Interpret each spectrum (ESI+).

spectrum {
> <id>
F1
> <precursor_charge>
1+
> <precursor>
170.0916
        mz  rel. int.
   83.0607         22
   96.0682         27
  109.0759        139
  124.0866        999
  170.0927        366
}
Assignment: Main product ions: 124.0866 C6H10N3+, 109.0759 C6H9N2+. [M+H]+ of C7H11N3O2, probably 1-Methyl-L-histidine, Cn1cnc(CC(N)C(=O)O)c1. Class: Carboxylic acids and derivatives. Confidence 0.79. Retention time: 384 s. CE 35.
Chance of each structure for C7H11N3O2 [M+H]+: 79% 1-Methyl-L-histidine, Cn1cnc(CC(N)C(=O)O)c1; 4% 3-methylhistidine, Cn1cncc1CC(N)C(=O)O; 17% none of these

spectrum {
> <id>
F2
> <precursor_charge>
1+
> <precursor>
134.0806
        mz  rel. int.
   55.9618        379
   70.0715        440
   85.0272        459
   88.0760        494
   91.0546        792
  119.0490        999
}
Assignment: Best ion formula, uncertain: C5H12NO3+. Some main peaks are unassigned, so the spectrum may be mixed. Retention time: 391 s. CE 35.

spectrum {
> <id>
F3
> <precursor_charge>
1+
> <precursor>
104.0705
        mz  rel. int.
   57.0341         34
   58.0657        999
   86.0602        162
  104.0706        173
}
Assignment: Peaks explained: 86.0602 C4H8NO+, 58.0657 C3H8N+. [M+H]+ of C4H9NO2, probably 3-aminoisobutanoic acid, CC(CN)C(=O)O. Confidence 0.70. Retention time: 394 s. CE 35.
Chance of each structure for C4H9NO2 [M+H]+: 70% 3-aminoisobutanoic acid, CC(CN)C(=O)O; 30% none of these

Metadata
Organism: Mus musculus
Instrument: Thermo Q Exactive Orbitrap
Study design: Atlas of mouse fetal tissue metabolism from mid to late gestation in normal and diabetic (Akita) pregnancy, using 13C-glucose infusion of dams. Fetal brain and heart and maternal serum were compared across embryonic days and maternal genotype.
Run details: health: normal pregnancy (euglycemic); material: fetal brain; treatment: 13C-glucose infusion of dam for 3 hours; time: embryonic day 12; genotype: wild type dam
Data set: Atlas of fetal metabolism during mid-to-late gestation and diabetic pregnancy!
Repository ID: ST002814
